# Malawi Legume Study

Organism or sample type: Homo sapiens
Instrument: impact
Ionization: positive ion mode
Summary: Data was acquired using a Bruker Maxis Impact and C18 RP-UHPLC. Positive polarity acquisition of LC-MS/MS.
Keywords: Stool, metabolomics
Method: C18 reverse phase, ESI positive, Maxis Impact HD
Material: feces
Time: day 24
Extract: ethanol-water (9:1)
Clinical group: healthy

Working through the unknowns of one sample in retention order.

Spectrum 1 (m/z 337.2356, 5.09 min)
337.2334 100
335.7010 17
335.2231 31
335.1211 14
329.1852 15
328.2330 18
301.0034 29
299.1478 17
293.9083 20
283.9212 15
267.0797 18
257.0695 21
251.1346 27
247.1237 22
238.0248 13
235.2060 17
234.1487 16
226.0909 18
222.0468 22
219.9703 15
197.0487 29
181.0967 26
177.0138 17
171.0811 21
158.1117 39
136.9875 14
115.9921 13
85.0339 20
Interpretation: Best ion formula, uncertain: C20H33O4+. This scan alone may not settle the call.

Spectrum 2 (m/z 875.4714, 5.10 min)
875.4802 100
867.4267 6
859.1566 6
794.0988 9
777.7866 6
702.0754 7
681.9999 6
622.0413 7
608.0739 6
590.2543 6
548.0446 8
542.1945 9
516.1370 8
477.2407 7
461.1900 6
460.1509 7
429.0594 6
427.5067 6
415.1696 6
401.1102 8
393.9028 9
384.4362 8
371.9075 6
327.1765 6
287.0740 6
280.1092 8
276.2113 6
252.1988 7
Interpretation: Best ion formula, uncertain: C45H72NaO15+. This scan alone may not settle the call.

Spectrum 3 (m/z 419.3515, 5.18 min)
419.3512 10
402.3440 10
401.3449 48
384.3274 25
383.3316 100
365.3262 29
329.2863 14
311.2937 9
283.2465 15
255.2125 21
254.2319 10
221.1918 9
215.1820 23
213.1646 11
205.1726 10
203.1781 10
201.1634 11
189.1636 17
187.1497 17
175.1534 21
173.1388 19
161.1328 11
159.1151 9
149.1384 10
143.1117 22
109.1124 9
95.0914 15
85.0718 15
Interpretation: Ion formula C27H47O3+; adduct and structure open.

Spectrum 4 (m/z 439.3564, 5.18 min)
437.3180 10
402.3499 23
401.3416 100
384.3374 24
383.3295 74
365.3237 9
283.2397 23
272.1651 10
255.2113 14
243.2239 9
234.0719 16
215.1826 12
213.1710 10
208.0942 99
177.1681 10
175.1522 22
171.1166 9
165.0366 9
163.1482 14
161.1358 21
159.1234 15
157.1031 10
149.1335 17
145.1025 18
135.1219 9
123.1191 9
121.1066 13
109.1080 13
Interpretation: Best ion formula, uncertain: C30H47O2+.

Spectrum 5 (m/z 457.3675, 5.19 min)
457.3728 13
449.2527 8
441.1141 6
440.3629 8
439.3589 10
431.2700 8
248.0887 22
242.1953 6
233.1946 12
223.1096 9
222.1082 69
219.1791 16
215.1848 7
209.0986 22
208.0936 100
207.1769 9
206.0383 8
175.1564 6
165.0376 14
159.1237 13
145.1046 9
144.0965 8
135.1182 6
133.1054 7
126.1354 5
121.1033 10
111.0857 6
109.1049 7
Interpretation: Best ion formula, uncertain: C30H49O3+. Much of the strong signal is not assigned to this ion.

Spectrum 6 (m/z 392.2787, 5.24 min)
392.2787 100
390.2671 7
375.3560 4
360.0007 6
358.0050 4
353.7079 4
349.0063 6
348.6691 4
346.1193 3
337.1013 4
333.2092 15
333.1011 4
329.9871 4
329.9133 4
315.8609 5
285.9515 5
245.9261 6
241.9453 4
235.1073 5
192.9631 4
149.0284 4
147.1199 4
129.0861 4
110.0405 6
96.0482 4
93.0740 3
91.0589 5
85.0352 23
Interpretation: Best ion formula, uncertain: C23H38NO4+. This scan alone may not settle the call.

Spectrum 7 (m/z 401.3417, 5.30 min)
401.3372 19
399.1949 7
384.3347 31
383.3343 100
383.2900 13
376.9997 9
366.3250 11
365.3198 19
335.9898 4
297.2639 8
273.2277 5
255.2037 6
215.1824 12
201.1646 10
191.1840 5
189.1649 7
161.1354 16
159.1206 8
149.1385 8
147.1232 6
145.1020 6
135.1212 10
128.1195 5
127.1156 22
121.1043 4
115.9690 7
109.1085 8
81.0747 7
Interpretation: Ion formula C27H45O2+; adduct and structure open. This scan alone may not settle the call.

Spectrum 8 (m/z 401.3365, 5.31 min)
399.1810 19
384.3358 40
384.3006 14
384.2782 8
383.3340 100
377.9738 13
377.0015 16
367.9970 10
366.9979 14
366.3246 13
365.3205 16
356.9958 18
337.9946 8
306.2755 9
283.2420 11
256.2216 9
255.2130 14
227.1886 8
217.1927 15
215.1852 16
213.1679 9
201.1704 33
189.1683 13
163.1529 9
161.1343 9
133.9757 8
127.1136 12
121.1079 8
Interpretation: Best ion formula, uncertain: C22H45N2O4+. This scan alone may not settle the call. Much of the strong signal is not assigned to this ion.

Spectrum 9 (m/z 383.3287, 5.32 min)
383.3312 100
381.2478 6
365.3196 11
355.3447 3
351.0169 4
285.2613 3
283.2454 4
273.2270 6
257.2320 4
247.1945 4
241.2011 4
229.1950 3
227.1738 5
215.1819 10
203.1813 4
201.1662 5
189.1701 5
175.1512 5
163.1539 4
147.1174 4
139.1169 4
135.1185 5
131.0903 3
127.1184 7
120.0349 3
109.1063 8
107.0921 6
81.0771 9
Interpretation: Ion formula C27H43O+; adduct and structure open. This scan alone may not settle the call.

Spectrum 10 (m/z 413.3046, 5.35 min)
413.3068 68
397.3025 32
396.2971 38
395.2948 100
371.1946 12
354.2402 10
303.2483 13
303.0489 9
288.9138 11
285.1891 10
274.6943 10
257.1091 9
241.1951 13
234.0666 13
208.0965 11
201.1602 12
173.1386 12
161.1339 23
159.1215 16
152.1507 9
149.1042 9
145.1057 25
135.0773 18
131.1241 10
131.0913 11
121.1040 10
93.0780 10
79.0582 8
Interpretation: Ion formula C27H41O3+; adduct and structure open.

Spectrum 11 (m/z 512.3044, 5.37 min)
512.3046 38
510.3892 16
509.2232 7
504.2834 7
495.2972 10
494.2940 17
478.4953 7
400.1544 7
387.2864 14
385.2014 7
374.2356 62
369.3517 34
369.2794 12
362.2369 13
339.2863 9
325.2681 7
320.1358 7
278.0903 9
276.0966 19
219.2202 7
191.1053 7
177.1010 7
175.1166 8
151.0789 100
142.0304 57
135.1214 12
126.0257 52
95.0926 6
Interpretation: Best ion formula, uncertain: C27H46NO6S+. Estimated probability 0.90.
Fragment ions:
512.3046 precursor
494.2940 C27H44NO5S+ (H2O lost)
369.2794 C25H37O2+ (C2H9NO4S lost)
362.2369 C18H36NO4S+ (C9H10O2 lost)
191.1053 C12H15O2+
175.1166 C9H19OS+
151.0789 C6H15O2S+

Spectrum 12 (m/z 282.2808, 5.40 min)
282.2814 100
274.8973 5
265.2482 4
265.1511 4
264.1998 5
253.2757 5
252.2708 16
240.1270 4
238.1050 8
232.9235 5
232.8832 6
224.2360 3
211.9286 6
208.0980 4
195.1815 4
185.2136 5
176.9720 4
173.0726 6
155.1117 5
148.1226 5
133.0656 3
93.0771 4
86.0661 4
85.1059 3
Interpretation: Ion formula C18H36NO+; adduct and structure open. This scan alone may not settle the call.

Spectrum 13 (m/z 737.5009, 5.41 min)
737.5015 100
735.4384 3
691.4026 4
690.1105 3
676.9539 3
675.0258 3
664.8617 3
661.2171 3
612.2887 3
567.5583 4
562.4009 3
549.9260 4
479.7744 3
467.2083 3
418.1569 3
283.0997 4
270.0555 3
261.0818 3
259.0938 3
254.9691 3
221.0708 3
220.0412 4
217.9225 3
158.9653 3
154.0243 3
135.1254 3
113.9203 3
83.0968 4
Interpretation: Best ion formula, uncertain: C36H74NaO13+. This ion alone may not settle the call.

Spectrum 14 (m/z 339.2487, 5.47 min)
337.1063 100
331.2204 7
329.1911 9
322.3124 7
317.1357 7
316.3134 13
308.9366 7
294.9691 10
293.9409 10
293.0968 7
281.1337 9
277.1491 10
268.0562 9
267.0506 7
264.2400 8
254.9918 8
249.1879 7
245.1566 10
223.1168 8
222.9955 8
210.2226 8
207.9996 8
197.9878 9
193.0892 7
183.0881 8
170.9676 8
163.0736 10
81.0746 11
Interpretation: Best ion formula, uncertain: C18H36NaO4+. This scan alone may not settle the call. Much of the strong signal is not assigned to this ion.

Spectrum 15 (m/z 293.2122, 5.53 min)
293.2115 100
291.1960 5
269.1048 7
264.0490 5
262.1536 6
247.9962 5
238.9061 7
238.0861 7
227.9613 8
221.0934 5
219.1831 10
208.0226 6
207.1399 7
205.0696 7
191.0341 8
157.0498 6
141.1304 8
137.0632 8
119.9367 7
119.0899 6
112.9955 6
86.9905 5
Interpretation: Best ion formula, uncertain: C18H29O3+. This scan alone may not settle the call.

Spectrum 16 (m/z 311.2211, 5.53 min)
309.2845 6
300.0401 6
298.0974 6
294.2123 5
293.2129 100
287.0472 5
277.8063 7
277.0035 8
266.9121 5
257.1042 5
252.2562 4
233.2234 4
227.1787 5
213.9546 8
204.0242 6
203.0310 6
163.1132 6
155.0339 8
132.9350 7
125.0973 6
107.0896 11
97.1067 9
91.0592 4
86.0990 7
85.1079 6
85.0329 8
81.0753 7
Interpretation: Tentatively the lipid FA 18:3;O2 (C18H30O4, [M+H]+). Estimated probability 0.58.
Fragment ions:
293.2129 C18H29O3+ (H2O lost)
227.1787 C17H23+ (CH8O4 lost)
155.0339 C7H7O4+ (C11H24 lost)
125.0973 C8H13O+ (C10H18O3 lost)

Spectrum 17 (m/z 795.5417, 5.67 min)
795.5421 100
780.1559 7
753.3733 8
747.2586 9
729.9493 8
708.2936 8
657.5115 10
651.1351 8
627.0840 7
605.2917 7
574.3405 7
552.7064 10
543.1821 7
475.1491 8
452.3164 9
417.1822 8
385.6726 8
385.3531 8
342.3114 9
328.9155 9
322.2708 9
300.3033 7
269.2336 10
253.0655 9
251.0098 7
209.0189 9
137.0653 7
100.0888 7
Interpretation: Best ion formula, uncertain: C39H80NaO14+. This ion alone may not settle the call.

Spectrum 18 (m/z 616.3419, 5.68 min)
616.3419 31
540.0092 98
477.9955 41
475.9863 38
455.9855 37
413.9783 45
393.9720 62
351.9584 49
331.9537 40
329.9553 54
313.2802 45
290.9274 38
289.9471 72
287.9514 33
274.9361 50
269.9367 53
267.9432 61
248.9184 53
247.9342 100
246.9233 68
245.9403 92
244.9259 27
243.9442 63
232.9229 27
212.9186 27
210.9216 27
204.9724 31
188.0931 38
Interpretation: Best ion formula, uncertain: C27H55NO12P+. This scan alone may not settle the call. Much of the strong signal is not assigned to this ion.

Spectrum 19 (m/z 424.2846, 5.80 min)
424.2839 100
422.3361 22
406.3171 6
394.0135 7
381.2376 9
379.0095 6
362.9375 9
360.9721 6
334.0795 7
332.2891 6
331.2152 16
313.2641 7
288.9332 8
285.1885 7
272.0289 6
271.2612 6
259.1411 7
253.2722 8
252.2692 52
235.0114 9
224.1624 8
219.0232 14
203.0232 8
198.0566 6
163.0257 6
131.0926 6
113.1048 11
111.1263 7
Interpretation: Best ion formula, uncertain: C20H43NO6P+. This scan alone may not settle the call.
